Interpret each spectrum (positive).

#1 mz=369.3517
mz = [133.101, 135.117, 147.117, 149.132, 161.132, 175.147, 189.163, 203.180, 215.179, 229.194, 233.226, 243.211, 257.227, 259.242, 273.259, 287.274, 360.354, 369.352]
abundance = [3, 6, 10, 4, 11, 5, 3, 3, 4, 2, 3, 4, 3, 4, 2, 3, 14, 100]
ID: Composition C27H45+; not identified further. May be an in-source fragment. Retention 9.1 min.
Annotated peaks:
  133.101 = C10H13+
  135.117 = C10H15+
  147.117 = C11H15+
  149.132 = C11H17+
  161.132 = C12H17+
  175.147 = C13H19+
  189.163 = C14H21+
  203.180 = C15H23+
  215.179 = C16H23+
  229.194 = C17H25+
  233.226 = C17H29+
  243.211 = C18H27+
  257.227 = C19H29+
  259.242 = C19H31+
  287.274 = C21H35+ (loss of C6H10)
  369.352 = C27H45+ (precursor)

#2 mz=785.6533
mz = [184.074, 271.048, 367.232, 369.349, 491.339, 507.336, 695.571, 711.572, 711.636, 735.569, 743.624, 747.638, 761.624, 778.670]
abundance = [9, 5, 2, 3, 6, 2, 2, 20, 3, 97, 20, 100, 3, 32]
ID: Tentative composition C45H90N2O6P+. Retention 9.1 min.

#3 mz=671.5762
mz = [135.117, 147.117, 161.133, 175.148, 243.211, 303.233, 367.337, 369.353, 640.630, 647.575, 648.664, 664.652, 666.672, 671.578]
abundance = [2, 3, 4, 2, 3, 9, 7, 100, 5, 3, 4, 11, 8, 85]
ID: Probably CE 20:5, C47H74O2, as [M+H]+. Retention 9.2 min.
Annotated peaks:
  303.233 = C20H31O2+
  367.337 = C27H43+
  369.353 = C27H45+
  671.578 = C47H75O2+ (precursor)

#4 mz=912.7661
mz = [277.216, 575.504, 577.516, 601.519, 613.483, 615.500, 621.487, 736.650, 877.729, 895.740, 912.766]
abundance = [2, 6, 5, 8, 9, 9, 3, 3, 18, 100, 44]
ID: Tentative composition C57H102NO7+. Retention 9.2 min.
Annotated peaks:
  575.504 = C37H67O4+
  577.516 = C37H69O4+
  601.519 = C39H69O4+
  613.483 = C39H65O5+
  615.500 = C39H67O5+
  877.729 = C57H97O6+ (loss of H2O + NH3)
  895.740 = C57H99O7+ (loss of NH3)
  912.766 = C57H102NO7+ (precursor)

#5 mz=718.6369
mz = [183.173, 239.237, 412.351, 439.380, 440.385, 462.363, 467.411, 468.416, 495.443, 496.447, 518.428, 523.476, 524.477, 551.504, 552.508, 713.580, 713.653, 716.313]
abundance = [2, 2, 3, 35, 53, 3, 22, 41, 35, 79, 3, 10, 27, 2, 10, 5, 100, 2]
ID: Tentative composition C45H84NO5+. Retention 9.4 min.
Annotated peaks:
  439.380 = C27H51O4+
  467.411 = C29H55O4+
  495.443 = C31H59O4+

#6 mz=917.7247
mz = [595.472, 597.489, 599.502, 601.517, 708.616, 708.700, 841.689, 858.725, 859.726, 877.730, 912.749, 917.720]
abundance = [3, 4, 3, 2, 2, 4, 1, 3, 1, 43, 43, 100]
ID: Composition C57H98NaO7+; not identified further. Another ion of the same compound would help confirm this. Retention 8.8 min.
Annotated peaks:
  597.489 = C39H65O4+
  917.720 = C57H98NaO7+ (precursor)

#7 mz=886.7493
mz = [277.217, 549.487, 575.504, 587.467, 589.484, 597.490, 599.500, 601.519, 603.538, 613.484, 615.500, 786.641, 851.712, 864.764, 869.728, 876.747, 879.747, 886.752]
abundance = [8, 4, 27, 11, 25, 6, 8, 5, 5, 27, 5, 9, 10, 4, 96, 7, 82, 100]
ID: Tentative composition C55H100NO7+. Retention 9.1 min.
Annotated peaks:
  277.217 = C18H29O2+
  549.487 = C35H65O4+
  575.504 = C37H67O4+
  587.467 = C37H63O5+
  589.484 = C37H65O5+
  597.490 = C39H65O4+
  599.500 = C39H67O4+
  601.519 = C39H69O4+
  603.538 = C39H71O4+
  613.484 = C39H65O5+
  615.500 = C39H67O5+
  851.712 = C55H95O6+ (loss of H2O + NH3)
  869.728 = C55H97O7+ (loss of NH3)
  886.752 = C55H100NO7+ (precursor)

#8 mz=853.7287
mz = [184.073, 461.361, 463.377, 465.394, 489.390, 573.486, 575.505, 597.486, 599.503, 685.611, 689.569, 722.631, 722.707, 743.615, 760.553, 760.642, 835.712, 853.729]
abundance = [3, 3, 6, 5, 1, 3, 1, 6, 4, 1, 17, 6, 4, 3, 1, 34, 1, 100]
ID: Tentative composition C55H97O6+. Retention 9.0 min.
Annotated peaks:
  184.073 = C9H12O4+•
  461.361 = C29H49O4+
  463.377 = C29H51O4+
  465.394 = C29H53O4+
  573.486 = C37H65O4+
  597.486 = C39H65O4+
  599.503 = C39H67O4+
  689.569 = C43H77O6+
  722.631 = C52H82O+•
  743.615 = C47H83O6+
  853.729 = C55H97O6+ (precursor)

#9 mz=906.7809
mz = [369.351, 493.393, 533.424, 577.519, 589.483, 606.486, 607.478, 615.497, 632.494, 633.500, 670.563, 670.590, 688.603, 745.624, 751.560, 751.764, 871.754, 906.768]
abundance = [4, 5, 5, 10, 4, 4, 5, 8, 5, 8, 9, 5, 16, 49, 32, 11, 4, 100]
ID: Tentative composition C55H104NO8+. A better scan would help confirm this. Retention 8.9 min.
Annotated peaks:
  369.351 = C27H45+
  493.393 = C33H51NO2+•
  577.519 = C37H69O4+
  589.483 = C37H65O5+
  607.478 = C36H65NO6+•
  633.500 = C38H67NO6+•
  670.563 = C39H76NO7+
  688.603 = C40H82NO7+
  745.624 = C46H83NO6+•
  751.764 = C53H99O+
  906.768 = C55H104NO8+ (precursor)

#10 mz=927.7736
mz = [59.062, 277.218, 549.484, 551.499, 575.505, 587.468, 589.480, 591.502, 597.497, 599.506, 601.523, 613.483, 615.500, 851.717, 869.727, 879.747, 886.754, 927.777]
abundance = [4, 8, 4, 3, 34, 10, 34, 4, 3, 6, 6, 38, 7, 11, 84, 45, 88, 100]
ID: Tentative composition C57H103N2O7+. Another ion of the same compound would help confirm this. Retention 9.1 min.
Annotated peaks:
  277.218 = C18H29O2+
  587.468 = C37H63O5+
  599.506 = C39H67O4+
  613.483 = C39H65O5+
  615.500 = C39H67O5+
  886.754 = C55H100NO7+ (loss of C2H3N)
  927.777 = C57H103N2O7+ (precursor)

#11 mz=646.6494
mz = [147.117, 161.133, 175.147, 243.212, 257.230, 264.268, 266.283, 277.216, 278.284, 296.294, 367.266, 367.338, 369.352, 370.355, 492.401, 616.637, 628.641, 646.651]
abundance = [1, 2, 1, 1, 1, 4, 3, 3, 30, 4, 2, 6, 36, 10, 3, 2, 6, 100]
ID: Composition C43H84NO2+; not identified further. Retention 9.0 min.

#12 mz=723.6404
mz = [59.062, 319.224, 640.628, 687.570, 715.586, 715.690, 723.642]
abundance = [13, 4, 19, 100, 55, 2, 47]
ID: Tentative composition C47H83N2O3+. Another ion of the same compound would help confirm this. Much of the strong signal is not assigned to this ion. Retention 9.2 min.

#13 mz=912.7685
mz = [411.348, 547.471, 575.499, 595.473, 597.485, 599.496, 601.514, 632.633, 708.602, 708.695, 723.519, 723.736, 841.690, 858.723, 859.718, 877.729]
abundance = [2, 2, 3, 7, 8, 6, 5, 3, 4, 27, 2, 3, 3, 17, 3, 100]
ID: Tentative composition C57H102NO7+. Retention 8.8 min.
Annotated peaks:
  595.473 = C39H63O4+
  597.485 = C39H65O4+
  601.514 = C39H69O4+
  858.723 = C54H98O7+•
  877.729 = C57H97O6+ (loss of H2O + NH3)

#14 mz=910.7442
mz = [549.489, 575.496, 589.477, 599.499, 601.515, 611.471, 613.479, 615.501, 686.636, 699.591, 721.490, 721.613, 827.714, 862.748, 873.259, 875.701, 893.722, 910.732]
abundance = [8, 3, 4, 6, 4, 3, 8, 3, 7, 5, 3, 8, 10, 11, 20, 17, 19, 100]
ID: Tentative composition C55H101NNaO7+. Another ion of the same compound would help confirm this. Retention 9.0 min.
Annotated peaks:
  549.489 = C35H65O4+
  589.477 = C35H66NaO5+
  615.501 = C39H67O5+
  686.636 = C43H85NNaO3+
  721.613 = C46H82NaO4+
  893.722 = C55H98NaO7+ (loss of NH3)

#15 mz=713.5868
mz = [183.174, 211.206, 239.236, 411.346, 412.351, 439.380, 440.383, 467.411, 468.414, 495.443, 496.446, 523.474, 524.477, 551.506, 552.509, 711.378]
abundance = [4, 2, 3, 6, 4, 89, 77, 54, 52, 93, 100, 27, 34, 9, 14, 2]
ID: Tentative formulas, best first: C42H82O6P+ (98% of fragment height). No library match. Retention 9.4 min.

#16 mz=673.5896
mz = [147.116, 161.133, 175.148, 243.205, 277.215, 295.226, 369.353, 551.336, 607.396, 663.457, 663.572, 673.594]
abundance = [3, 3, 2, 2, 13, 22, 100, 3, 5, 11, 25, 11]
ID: Tentatively the lipid CE 20:4 (C47H76O2, [M+H]+). Retention 9.4 min.
Annotated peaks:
  277.215 = C18H29O2+
  369.353 = C27H45+
  673.594 = C47H77O2+ (precursor)

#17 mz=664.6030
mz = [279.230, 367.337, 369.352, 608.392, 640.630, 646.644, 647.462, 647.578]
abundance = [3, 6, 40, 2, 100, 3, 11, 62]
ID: Composition C45H78NO2+; not identified further. Retention 9.2 min.

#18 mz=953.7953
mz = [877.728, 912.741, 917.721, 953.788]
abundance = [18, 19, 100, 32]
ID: Composition C59H105N2O7+; not identified further. Another ion of the same compound would help confirm this. Much of the strong signal is not assigned to this ion. Retention 8.8 min.

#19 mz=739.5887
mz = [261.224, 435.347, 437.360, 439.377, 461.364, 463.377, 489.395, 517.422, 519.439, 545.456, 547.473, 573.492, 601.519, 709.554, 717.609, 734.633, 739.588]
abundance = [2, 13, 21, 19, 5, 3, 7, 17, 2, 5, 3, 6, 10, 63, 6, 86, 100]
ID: Composition C45H80NaO6+; not identified further. Another ion of the same compound would help confirm this. Retention 8.9 min.

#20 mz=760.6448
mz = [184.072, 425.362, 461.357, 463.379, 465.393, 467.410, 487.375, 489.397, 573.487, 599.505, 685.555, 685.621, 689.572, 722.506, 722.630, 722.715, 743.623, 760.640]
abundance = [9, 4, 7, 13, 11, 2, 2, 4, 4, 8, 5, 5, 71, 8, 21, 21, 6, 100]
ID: Tentative composition C47H86NO6+. Retention 9.0 min.
Annotated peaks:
  184.072 = C9H12O4+•
  425.362 = C26H49O4+
  463.379 = C29H51O4+
  465.393 = C29H53O4+
  573.487 = C37H65O4+
  599.505 = C39H67O4+
  689.572 = C43H77O6+ (loss of C4H9N)
  722.630 = C44H84NO6+ (loss of C3H2)
  743.623 = C47H83O6+ (loss of NH3)
  760.640 = C47H86NO6+ (precursor)

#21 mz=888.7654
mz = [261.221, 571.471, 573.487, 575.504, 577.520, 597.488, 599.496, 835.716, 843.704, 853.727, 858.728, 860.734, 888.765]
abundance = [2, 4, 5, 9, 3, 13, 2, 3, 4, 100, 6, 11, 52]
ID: C55H102NO7+; most likely C55H98O7 as [M+NH4]+. No structure assigned. Retention 9.0 min.
Annotated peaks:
  573.487 = C37H65O4+
  575.504 = C37H67O4+
  853.727 = C55H97O6+ (loss of H2O + NH3)
  860.734 = C53H98NO7+ (loss of C2H4)
  888.765 = C55H102NO7+ (precursor)

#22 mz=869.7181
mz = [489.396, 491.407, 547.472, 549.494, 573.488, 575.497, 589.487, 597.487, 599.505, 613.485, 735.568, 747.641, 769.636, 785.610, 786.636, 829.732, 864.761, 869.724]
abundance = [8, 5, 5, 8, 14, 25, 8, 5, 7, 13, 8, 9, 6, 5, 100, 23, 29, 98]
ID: Tentative composition C55H97O7+. Another ion of the same compound would help confirm this. Retention 9.1 min.
Annotated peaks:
  489.396 = C31H53O4+
  491.407 = C31H55O4+
  547.472 = C35H63O4+
  573.488 = C37H65O4+
  597.487 = C39H65O4+
  599.505 = C39H67O4+
  613.485 = C39H65O5+
  769.636 = C49H85O6+
  786.636 = C49H86O7+•
  869.724 = C55H97O7+ (precursor)

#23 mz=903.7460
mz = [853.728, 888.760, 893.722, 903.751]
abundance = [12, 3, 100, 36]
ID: Tentative composition C59H99O6+. Much of the strong signal is not assigned to this ion. Retention 9.0 min.

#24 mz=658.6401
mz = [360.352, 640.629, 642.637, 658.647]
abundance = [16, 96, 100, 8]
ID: Reads as inorganic or metal-containing ion. A better scan would help confirm this. Retention 9.2 min.

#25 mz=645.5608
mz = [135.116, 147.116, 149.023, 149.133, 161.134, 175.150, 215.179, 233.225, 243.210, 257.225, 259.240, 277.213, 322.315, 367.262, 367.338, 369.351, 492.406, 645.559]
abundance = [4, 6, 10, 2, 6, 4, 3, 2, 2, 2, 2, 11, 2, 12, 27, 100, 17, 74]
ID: Tentatively the lipid CE 18:4 (C45H72O2, [M+H]+). Retention 9.0 min.
Annotated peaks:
  147.116 = C11H15+
  367.262 = C25H35O2+
  369.351 = C27H45+
  645.559 = C45H73O2+ (precursor)

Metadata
Sample metadata: run type: pooled QC; method: QTOF positive mode
Project: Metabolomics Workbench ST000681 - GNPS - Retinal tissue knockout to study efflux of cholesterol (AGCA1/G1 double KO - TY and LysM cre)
